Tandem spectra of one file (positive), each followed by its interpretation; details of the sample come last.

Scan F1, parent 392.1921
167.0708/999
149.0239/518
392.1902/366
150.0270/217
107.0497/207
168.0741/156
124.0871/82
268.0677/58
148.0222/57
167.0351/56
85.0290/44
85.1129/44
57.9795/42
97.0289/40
Low-mass fragments fit 124.0871 C6H10N3+, 107.0497 C7H7O+. No formula scored well. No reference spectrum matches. It comes off at 3.4 min.

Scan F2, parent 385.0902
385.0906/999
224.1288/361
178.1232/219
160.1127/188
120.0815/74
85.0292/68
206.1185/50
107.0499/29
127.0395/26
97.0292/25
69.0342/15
Low-mass fragments fit 160.1127 C11H14N+, 127.0395 C6H7O3+, 120.0815 C8H10N+, 107.0499 C7H7O+, 97.0292 C5H5O2+, 85.0292 C4H5O2+. Commonly read as 120.0815 (phenylalanine immonium), though other structures fit. No formula scored well. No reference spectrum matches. It comes off at 3.4 min.

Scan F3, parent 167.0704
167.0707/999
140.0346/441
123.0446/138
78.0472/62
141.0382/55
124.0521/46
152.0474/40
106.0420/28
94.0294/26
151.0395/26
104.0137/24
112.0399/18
C9H11O3+; most likely C9H10O3 as [M+H]+. No structure assigned. It comes off at 3.4 min.

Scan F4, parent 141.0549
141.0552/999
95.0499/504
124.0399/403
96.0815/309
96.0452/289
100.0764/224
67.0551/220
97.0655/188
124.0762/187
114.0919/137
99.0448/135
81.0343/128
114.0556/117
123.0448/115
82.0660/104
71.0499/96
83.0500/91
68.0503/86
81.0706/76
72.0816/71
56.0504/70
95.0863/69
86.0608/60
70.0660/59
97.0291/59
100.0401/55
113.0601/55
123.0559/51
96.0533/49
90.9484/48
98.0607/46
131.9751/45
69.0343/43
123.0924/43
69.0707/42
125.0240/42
Neutral losses: C2H2O to 99.0448, CO2 to 97.0655, CH2O2 to 95.0499, C2H2O3 to 67.0551. Low-mass fragments fit 125.0240 C6H5O3+, 123.0448 C7H7O2+, 113.0601 C6H9O2+, 100.0401 C4H6NO2+, 99.0448 C5H7O2+, 97.0655 C6H9O+, 97.0291 C5H5O2+, 96.0452 C5H6NO+, 95.0499 C6H7O+, 83.0500 C5H7O+, 81.0706 C6H9+, 81.0343 C5H5O+, 71.0499 C4H7O+, 69.0707 C5H9+, 69.0343 C4H5O+. No formula scored well. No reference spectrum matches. It comes off at 3.4 min.

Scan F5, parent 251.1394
251.1397/999 [C13H19N2O3+ precursor]
203.1184/306 [C12H15N2O+]
98.9849/235
163.0870/222 [C9H11N2O+]
153.1027/167 [C8H13N2O+]
135.0919/124 [C8H11N2+]
107.0498/75 [C7H7O+]
234.0767/60
94.0659/54 [C6H8N+]
122.0604/47 [C7H8NO+]
233.0937/46
204.1218/41
125.1074/39 [C7H13N2+]
206.0822/39 [C11H12NO3+]
224.0927/38
234.1140/35 [C13H16NO3+]
149.1075/35 [C9H13N2+]
215.0841/34
164.0909/32
166.0860/32
188.0713/32 [C11H10NO2+]
104.1074/31 [C5H14NO+]
81.0342/31 [C5H5O+]
187.0878/29 [C11H11N2O+]
87.0447/29 [C4H7O2+]
173.0715/28 [C10H9N2O+]
215.1187/28 [C13H15N2O+]
146.1180/27 [C7H16NO2+]
192.0660/26 [C10H10NO3+]
70.0659/25 [C4H8N+]
110.0606/25 [C6H8NO+]
85.0290/24 [C4H5O2+]
164.0710/23 [C9H10NO2+]
187.1233/22 [C12H15N2+]
122.0688/22
178.0869/21 [C10H12NO2+]
Ion formula probably C13H19N2O3+. (p = 0.77). It comes off at 3.4 min.

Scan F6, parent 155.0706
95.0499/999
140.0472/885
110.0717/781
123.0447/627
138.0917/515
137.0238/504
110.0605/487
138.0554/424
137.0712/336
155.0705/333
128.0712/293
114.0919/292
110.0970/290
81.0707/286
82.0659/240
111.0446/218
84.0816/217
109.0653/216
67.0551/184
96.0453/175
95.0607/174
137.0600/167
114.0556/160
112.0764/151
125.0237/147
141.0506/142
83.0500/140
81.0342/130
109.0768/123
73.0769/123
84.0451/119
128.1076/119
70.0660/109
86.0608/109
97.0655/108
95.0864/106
Neutral losses: CH4O to 123.0447, CH2O2 to 109.0653, C2H4O2 to 95.0499, C2H2O3 to 81.0707. Low-mass fragments fit 125.0237 C6H5O3+, 123.0447 C7H7O2+, 114.0556 C5H8NO2+, 111.0446 C6H7O2+, 110.0717 C5H8N3+, 110.0605 C6H8NO+, 109.0768 C6H9N2+, 109.0653 C7H9O+, 97.0655 C6H9O+, 96.0453 C5H6NO+, 95.0864 C7H11+, 95.0607 C5H7N2+, 95.0499 C6H7O+, 86.0608 C4H8NO+, 84.0451 C4H6NO+, 83.0500 C5H7O+, 82.0659 C5H8N+, 81.0707 C6H9+, 81.0342 C5H5O+. Commonly read as 110.0717 (histidine immonium), though other structures fit. No formula scored well. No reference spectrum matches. It comes off at 3.5 min.

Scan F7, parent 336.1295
105.0189/999 [C3H5O4+]
85.0292/935 [C4H5O2+]
155.0706/928 [C8H11O3+]
165.1027/811
127.0397/650 [C6H7O3+]
126.0555/515 [C6H8NO2+]
87.0084/421 [C3H3O3+]
107.0499/360 [C7H7O+]
318.1192/337 [C13H20NO8+]
69.0344/329 [C4H5O+]
154.0871/326 [C8H12NO2+]
168.0659/318 [C8H10NO3+]
91.0548/292 [C7H7+]
84.0452/290 [C4H6NO+]
100.0400/284 [C4H6NO2+]
109.0291/252 [C6H5O2+]
97.0291/246 [C5H5O2+]
139.0394/244 [C7H7O3+]
72.0816/237 [C4H10N+]
70.0661/227 [C4H8N+]
97.0655/217 [C6H9O+]
81.0342/211 [C5H5O+]
145.0501/186 [C6H9O4+]
137.0601/185 [C8H9O2+]
108.0452/178 [C6H6NO+]
79.0549/174 [C6H7+]
197.0813/170 [C10H13O4+]
98.0607/163 [C5H8NO+]
319.1296/160
122.0274/147
84.0814/147 [C5H10N+]
88.0400/145 [C3H6NO2+]
151.0764/119 [C9H11O2+]
228.0888/119 [C10H14NO5+]
318.1534/106
231.0506/81 [C9H11O7+]
Ion formula probably C13H22NO9+. Another ion of the same compound would help confirm this. (p = 0.87). It comes off at 3.5 min.

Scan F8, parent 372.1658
107.0498/999 [C7H7O+]
248.1136/458 [C10H18NO6+]
266.0702/238
354.1558/147 [C17H24NO7+]
372.1673/129 [C17H26NO8+ precursor]
146.0277/124
98.0609/107 [C5H8NO+]
108.0532/103
355.1562/97
100.0223/93
116.0716/88 [C5H10NO2+]
230.1027/83 [C10H16NO5+]
200.0381/76
70.0659/64 [C4H8N+]
81.0342/64 [C5H5O+]
87.0447/63 [C4H7O2+]
86.0609/62 [C4H8NO+]
97.0290/61 [C5H5O2+]
248.0584/58
201.0668/52
188.0379/47
84.0813/47 [C5H10N+]
249.1168/47
Ion formula probably C17H26NO8+. (p = 0.65). It comes off at 3.5 min.

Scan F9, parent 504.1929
163.0606/999 [C6H11O5+]
85.0292/848 [C4H5O2+]
145.0500/368 [C6H9O4+]
127.0395/357 [C6H7O3+]
325.1145/260 [C12H21O10+]
154.0869/170 [C8H12NO2+]
82.0658/129
69.0343/124 [C4H5O+]
125.1077/122
504.1932/102 [C18H34NO15+ precursor]
97.0290/94 [C5H5O2+]
169.0974/89
121.0652/85 [C8H9O+]
70.0659/80
91.0397/80 [C3H7O3+]
164.0638/51
109.0290/46 [C6H5O2+]
61.0291/45 [C2H5O2+]
282.1331/44
129.1027/43
Ion formula probably C18H34NO15+. (p = 0.79). It comes off at 3.5 min.

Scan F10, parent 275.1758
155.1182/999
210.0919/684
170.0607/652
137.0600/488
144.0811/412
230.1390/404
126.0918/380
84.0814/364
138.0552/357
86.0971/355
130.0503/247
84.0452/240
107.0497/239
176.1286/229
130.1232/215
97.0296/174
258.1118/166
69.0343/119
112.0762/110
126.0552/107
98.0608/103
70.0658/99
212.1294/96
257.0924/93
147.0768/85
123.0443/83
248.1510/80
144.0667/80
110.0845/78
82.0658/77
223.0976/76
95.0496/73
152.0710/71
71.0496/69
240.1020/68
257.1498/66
Low-mass fragments fit 152.0710 C8H10NO2+, 144.0811 C10H10N+, 130.1232 C7H16NO+, 126.0918 C7H12NO+, 126.0552 C6H8NO2+, 123.0443 C7H7O2+, 112.0762 C6H10NO+, 107.0497 C7H7O+, 98.0608 C5H8NO+, 95.0496 C6H7O+, 86.0971 C5H12N+, 84.0814 C5H10N+, 84.0452 C4H6NO+, 82.0658 C5H8N+, 71.0496 C4H7O+, 70.0658 C4H8N+. Commonly read as 86.0971 (leucine or isoleucine immonium), 84.0814 (lysine or pipecolate immonium), 84.0452 (glutamate or glutamine fragment), though other structures fit. No formula scored well. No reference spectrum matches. It comes off at 3.5 min.

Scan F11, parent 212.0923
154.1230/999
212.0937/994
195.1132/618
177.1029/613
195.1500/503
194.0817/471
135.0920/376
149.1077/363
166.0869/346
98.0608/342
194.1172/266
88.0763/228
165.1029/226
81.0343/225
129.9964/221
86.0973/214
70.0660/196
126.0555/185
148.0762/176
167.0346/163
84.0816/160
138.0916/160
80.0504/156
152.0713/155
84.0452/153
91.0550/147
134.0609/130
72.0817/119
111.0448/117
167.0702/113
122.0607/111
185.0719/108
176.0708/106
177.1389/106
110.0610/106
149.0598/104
Ion formula probably C10H14NO4+. It comes off at 3.5 min.

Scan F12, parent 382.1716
220.1187/999 [C9H18NO5+]
86.0972/595 [C5H12N+]
90.0557/567 [C3H8NO2+]
107.0498/370 [C7H7O+]
276.1559/279
70.0661/276 [C4H8N+]
84.0816/209 [C5H10N+]
202.1078/208 [C9H16NO4+]
128.0709/150 [C6H10NO2+]
116.0349/72 [C4H6NO3+]
175.1194/71
85.0289/65 [C4H5O2+]
69.0343/62 [C4H5O+]
184.0973/60 [C9H14NO3+]
154.0866/56 [C8H12NO2+]
173.1292/55
277.1596/52
100.0763/50 [C5H10NO+]
221.1229/50
72.0814/46 [C4H10N+]
163.0716/45
127.0402/45 [C6H7O3+]
261.1447/41
C15H28NO10+; most likely C15H27NO10 as [M+H]+. No structure assigned. (p = 0.78). It comes off at 3.5 min.

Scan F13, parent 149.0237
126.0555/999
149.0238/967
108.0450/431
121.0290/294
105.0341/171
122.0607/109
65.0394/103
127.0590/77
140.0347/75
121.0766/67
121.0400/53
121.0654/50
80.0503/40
Ion formula C8H5O3+; adduct and structure open. A better scan would help confirm this. It comes off at 3.5 min.

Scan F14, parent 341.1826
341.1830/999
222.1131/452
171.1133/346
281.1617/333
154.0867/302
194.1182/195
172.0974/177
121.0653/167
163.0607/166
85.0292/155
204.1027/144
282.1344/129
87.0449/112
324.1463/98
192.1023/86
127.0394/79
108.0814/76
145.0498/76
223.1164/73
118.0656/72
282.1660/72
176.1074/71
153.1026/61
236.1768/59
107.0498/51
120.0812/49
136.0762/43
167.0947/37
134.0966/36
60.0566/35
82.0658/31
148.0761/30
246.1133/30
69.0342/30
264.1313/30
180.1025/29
Neutral losses: C2H4O2 to 281.1617. Low-mass fragments fit 172.0974 C8H14NO3+, 171.1133 C8H15N2O2+, 163.0607 C6H11O5+, 154.0867 C8H12NO2+, 153.1026 C8H13N2O+, 148.0761 C9H10NO+, 136.0762 C8H10NO+, 127.0394 C6H7O3+, 121.0653 C8H9O+, 120.0812 C8H10N+, 118.0656 C8H8N+, 108.0814 C7H10N+, 107.0498 C7H7O+, 87.0449 C4H7O2+, 85.0292 C4H5O2+, 82.0658 C5H8N+, 69.0342 C4H5O+. Commonly read as 163.0607 (hexose oxonium), though other structures fit. Candidate ion formulas, none certain: C15H25N4O5+ (score 0.46, explains 82%). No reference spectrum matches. It comes off at 3.5 min.

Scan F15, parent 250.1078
121.0654/999 [C8H9O+]
130.0504/744 [C5H8NO3+]
98.9849/657
250.1074/599 [C13H16NO4+ precursor]
233.0940/99
122.0687/97
93.0707/79 [C7H9+]
203.1184/75
215.0830/68
173.0721/64
85.0291/61 [C4H5O2+]
187.0878/57
125.1079/55
163.0872/53
107.0497/51 [C7H7O+]
223.1458/48
153.1024/44
91.0554/40 [C7H7+]
Ion formula probably C13H16NO4+. Another ion of the same compound would help confirm this. (p = 0.74). It comes off at 3.5 min.

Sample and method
Organism: Cyrtopodium glutiniferum
Instrument: Q Exactive Plus
Preparation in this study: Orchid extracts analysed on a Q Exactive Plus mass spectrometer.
Data set: Cyrtopodium glutiniferum Atlantic Forest
